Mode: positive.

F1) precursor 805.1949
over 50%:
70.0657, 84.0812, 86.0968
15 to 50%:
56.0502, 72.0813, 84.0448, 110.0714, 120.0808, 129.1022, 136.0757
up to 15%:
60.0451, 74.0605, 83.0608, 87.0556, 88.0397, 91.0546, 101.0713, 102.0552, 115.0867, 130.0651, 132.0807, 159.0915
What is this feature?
Fragments with one fitting formula: 159.0915 C10H11N2+, 132.0807 C9H10N+, 130.0651 C9H8N+, 120.0808 C8H10N+, 102.0552 C4H8NO2+, 101.0713 C4H9N2O+, 91.0546 C7H7+, 88.0397 C3H6NO2+, 87.0556 C3H7N2O+, 86.0968 C5H12N+, 84.0812 C5H10N+, 84.0448 C4H6NO+, 83.0608 C4H7N2+, 74.0605 C3H8NO+, 72.0813 C4H10N+, 70.0657 C4H8N+, 60.0451 C2H6NO+, 56.0502 C3H6N+. Often a marker: 120.0808 (phenylalanine immonium), 86.0968 (leucine or isoleucine immonium), 84.0812 (lysine or pipecolate immonium); isomers are possible. Eluted at 2.5 min.

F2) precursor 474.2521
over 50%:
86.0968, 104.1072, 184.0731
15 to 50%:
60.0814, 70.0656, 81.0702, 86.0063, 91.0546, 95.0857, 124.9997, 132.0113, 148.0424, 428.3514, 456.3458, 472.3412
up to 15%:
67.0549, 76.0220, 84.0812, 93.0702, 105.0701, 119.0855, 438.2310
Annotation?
Losses from the precursor: 2 H2O to 438.2310. Fragments with one fitting formula: 119.0855 C9H11+, 105.0701 C8H9+, 104.1072 C5H14NO+, 95.0857 C7H11+, 93.0702 C7H9+, 91.0546 C7H7+, 86.0968 C5H12N+, 84.0812 C5H10N+, 81.0702 C6H9+, 70.0656 C4H8N+, 67.0549 C5H7+, 60.0814 C3H10N+. Often a marker: 104.1072 (choline), 91.0546 (benzyl or tropylium), 70.0656 (proline immonium); isomers are possible. Tentative formulas, best first: C23H40NO7S+ 0.30. Eluted at 2.5 min.

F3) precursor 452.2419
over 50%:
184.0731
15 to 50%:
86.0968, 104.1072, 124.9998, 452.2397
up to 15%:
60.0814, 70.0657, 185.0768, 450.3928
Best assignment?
Ion C20H39NO8P+, likely [M+H]+ of C20H38NO8P; structure open. Class: Glycerophospholipids. Eluted at 2.4 min.
Peak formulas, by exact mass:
452.2397 precursor
184.0731 C5H15NO4P+
124.9998 C2H6O4P+
104.1072 C5H14NO+
86.0968 C5H12N+
70.0657 C4H8N+
60.0814 C3H10N+

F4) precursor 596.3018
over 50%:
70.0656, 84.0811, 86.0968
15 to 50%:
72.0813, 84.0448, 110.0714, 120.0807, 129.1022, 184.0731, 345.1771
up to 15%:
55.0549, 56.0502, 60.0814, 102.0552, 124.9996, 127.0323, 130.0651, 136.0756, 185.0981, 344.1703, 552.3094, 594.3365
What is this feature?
Fragments with one fitting formula: 130.0651 C9H8N+, 120.0807 C8H10N+, 102.0552 C4H8NO2+, 86.0968 C5H12N+, 84.0811 C5H10N+, 84.0448 C4H6NO+, 72.0813 C4H10N+, 70.0656 C4H8N+, 60.0814 C3H10N+, 56.0502 C3H6N+, 55.0549 C4H7+. Often a marker: 120.0807 (phenylalanine immonium), 84.0811 (lysine or pipecolate immonium), 84.0448 (glutamate or glutamine fragment); isomers are possible. Eluted at 2.5 min.

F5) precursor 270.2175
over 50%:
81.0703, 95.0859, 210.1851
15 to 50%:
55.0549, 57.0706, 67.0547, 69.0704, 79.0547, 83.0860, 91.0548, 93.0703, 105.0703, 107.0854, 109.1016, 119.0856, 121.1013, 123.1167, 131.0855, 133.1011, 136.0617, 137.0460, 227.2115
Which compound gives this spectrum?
Ion C14H28N3O2+, likely [M+H]+ of C14H27N3O2; structure open. This scan alone may not settle the call. Eluted at 2.5 min.
Peak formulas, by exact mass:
227.2115 C13H27N2O+ (HNCO lost)
210.1851 C13H24NO+ (CH4N2O lost)
133.1011 C10H13+
131.0855 C10H11+
123.1167 C9H15+
121.1013 C9H13+
119.0856 C9H11+
109.1016 C8H13+
107.0854 C8H11+
105.0703 C8H9+
95.0859 C7H11+
93.0703 C7H9+
91.0548 C7H7+
83.0860 C6H11+
81.0703 C6H9+
79.0547 C6H7+
69.0704 C5H9+
67.0547 C5H7+
57.0706 C4H9+
55.0549 C4H7+

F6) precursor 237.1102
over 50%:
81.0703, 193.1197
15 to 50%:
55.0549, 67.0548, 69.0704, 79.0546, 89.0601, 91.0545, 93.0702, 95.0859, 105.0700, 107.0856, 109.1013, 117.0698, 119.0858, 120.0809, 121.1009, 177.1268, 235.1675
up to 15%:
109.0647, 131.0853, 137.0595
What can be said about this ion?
Fragments with one fitting formula: 131.0853 C10H11+, 121.1009 C9H13+, 120.0809 C8H10N+, 117.0698 C9H9+, 109.1013 C8H13+, 107.0856 C8H11+, 95.0859 C7H11+, 93.0702 C7H9+, 89.0601 C4H9O2+, 81.0703 C6H9+, 79.0546 C6H7+, 69.0704 C5H9+, 67.0548 C5H7+, 55.0549 C4H7+. Often a marker: 120.0809 (phenylalanine immonium), 89.0601 (polyethylene glycol unit); isomers are possible. Eluted at 2.5 min.

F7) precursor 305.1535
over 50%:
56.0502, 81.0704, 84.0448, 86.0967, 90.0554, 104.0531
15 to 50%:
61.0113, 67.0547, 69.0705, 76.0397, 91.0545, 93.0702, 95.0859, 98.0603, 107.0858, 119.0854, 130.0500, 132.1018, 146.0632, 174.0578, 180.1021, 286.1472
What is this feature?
Fragments with one fitting formula: 130.0500 C5H8NO3+, 119.0854 C9H11+, 107.0858 C8H11+, 95.0859 C7H11+, 93.0702 C7H9+, 91.0545 C7H7+, 90.0554 C3H8NO2+, 86.0967 C5H12N+, 84.0448 C4H6NO+, 81.0704 C6H9+, 76.0397 C2H6NO2+, 69.0705 C5H9+, 67.0547 C5H7+, 56.0502 C3H6N+. Often a marker: 91.0545 (benzyl or tropylium), 86.0967 (leucine or isoleucine immonium), 84.0448 (glutamate or glutamine fragment); isomers are possible. Tentative formulas, best first: C13H25N2O4S+ 0.10. Eluted at 2.4 min.

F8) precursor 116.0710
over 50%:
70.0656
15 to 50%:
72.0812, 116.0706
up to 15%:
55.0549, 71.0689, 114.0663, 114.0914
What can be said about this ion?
[M+H]+ of C5H9NO2; best candidate, uncertain: Proline, O=C(O)C1CCCN1. Class: Carboxylic acids and derivatives. Eluted at 2.5 min.
Candidates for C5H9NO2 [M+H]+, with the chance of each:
Proline, O=C(O)C1CCCN1 0.68
2-imino-3-methylbutanoic acid, CC(C)C(=N)C(=O)O 0.04
2-(prop-1-enylamino)acetic acid, CC=CNCC(=O)O 0.03
other 0.25
Peak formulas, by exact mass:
116.0706 precursor
72.0812 C4H10N+ (CO2 lost)
70.0656 C4H8N+ (CH2O2 lost)
55.0549 C4H7+ (CH3NO2 lost)

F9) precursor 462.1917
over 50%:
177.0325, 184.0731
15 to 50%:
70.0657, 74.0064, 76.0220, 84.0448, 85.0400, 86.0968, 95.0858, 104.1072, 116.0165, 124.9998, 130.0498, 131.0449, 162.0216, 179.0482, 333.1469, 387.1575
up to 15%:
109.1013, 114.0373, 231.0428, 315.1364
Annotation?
Fragments with one fitting formula: 130.0498 C5H8NO3+, 109.1013 C8H13+, 104.1072 C5H14NO+, 95.0858 C7H11+, 86.0968 C5H12N+, 85.0400 C3H5N2O+, 84.0448 C4H6NO+, 70.0657 C4H8N+. Often a marker: 104.1072 (choline), 84.0448 (glutamate or glutamine fragment), 70.0657 (proline immonium); isomers are possible. Tentative formulas, best first: C19H32N3O8S+ 0.13. Eluted at 2.4 min.

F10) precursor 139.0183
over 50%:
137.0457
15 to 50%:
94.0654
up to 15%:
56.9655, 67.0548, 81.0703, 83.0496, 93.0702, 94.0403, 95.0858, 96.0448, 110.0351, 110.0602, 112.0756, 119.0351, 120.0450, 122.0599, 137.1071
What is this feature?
Unassigned. Eluted at 2.4 min.

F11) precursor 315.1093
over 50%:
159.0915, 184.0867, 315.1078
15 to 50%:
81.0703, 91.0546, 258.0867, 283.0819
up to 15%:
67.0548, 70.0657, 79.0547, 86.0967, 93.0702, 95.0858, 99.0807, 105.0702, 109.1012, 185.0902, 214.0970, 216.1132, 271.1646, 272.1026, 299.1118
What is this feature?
Fragments with one fitting formula: 159.0915 C10H11N2+, 109.1012 C8H13+, 105.0702 C8H9+, 95.0858 C7H11+, 93.0702 C7H9+, 91.0546 C7H7+, 86.0967 C5H12N+, 81.0703 C6H9+, 79.0547 C6H7+, 70.0657 C4H8N+, 67.0548 C5H7+. Often a marker: 159.0915 (tryptophan immonium), 91.0546 (benzyl or tropylium), 86.0967 (leucine or isoleucine immonium); isomers are possible. Tentative formulas, best first: C15H15N4O4+ 0.09. Eluted at 2.4 min.

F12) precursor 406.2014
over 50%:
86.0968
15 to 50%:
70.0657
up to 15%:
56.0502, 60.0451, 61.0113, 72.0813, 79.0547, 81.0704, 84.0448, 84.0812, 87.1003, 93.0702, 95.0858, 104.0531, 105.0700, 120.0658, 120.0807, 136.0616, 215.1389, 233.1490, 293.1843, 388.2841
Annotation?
Ion C17H32N3O6S+, likely [M+H]+ of C17H31N3O6S; structure open. This scan alone may not settle the call. Eluted at 2.4 min.
Candidates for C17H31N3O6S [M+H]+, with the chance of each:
COC(=O)C(CO)NC(=O)C(CC(C)C)NC(=O)C(CCSC)NC(C)=O (in silico) 0.11
other 0.89
Peak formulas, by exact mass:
233.1490 C10H21N2O4+
215.1389 C10H19N2O3+
136.0616 C4H10NO4+
120.0807 C8H10N+
120.0658 C4H10NO3+
105.0700 C8H9+
104.0531 C4H10NS+
95.0858 C7H11+
93.0702 C7H9+
86.0968 C5H12N+
84.0812 C5H10N+
84.0448 C4H6NO+
81.0704 C6H9+
79.0547 C6H7+
72.0813 C4H10N+
70.0657 C4H8N+
61.0113 C2H5S+
60.0451 C2H6NO+
56.0502 C3H6N+

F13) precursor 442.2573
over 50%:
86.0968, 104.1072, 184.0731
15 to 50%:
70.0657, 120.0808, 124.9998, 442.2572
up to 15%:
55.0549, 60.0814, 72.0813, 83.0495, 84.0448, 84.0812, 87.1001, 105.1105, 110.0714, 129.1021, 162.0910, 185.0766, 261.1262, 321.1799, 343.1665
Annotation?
Tentatively the lipid LPC 11:0;O (C19H40NO8P, [M+H]+). This scan alone may not settle the call. Eluted at 2.4 min.
Peak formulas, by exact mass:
442.2572 precursor
343.1665 C17H28O5P+ (C2H13NO3 lost)
184.0731 C5H15NO4P+
162.0910 C10H12NO+
124.9998 C2H6O4P+
120.0808 C8H10N+
104.1072 C5H14NO+
86.0968 C5H12N+
84.0812 C5H10N+
84.0448 C4H6NO+
83.0495 C5H7O+
72.0813 C4H10N+
70.0657 C4H8N+
60.0814 C3H10N+
55.0549 C4H7+

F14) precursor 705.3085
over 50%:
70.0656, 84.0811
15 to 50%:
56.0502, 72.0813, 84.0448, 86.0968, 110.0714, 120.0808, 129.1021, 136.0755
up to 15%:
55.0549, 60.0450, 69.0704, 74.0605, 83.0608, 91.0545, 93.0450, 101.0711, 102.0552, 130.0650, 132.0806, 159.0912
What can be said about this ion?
Fragments with one fitting formula: 159.0912 C10H11N2+, 132.0806 C9H10N+, 130.0650 C9H8N+, 120.0808 C8H10N+, 102.0552 C4H8NO2+, 91.0545 C7H7+, 86.0968 C5H12N+, 84.0811 C5H10N+, 84.0448 C4H6NO+, 83.0608 C4H7N2+, 74.0605 C3H8NO+, 72.0813 C4H10N+, 70.0656 C4H8N+, 69.0704 C5H9+, 60.0450 C2H6NO+, 56.0502 C3H6N+, 55.0549 C4H7+. Often a marker: 120.0808 (phenylalanine immonium), 86.0968 (leucine or isoleucine immonium), 84.0811 (lysine or pipecolate immonium); isomers are possible. Eluted at 2.5 min.

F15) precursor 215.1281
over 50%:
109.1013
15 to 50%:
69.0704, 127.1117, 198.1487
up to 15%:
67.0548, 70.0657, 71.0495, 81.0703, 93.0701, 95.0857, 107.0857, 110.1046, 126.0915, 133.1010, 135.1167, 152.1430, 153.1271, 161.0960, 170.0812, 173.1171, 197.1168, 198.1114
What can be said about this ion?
Ion C11H19O4+, likely [M+H]+ of C11H18O4; structure open. Eluted at 2.5 min.
Peak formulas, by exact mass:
197.1168 C11H17O3+ (H2O lost)
173.1171 C9H17O3+ (C2H2O lost)
161.0960 C11H13O+ (3 H2O lost)
153.1271 C10H17O+ (CH2O3 lost)
135.1167 C10H15+ (CH4O4 lost)
133.1010 C10H13+ (CH6O4 lost)
127.1117 C8H15O+ (C3H4O3 lost)
109.1013 C8H13+
107.0857 C8H11+
95.0857 C7H11+
93.0701 C7H9+
81.0703 C6H9+
71.0495 C4H7O+
69.0704 C5H9+
67.0548 C5H7+

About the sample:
Organism or sample type: Mus musculus
MS platform: Q Exactive Plus
Preparation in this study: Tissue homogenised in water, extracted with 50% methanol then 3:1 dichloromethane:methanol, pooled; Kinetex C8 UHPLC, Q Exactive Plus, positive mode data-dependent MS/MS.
Treatment: infected, carnitine
Time: 17 days after infection
Strain: C3H/HeJ
Health: acute Chagas disease
Method: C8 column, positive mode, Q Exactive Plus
Material: liver
Project: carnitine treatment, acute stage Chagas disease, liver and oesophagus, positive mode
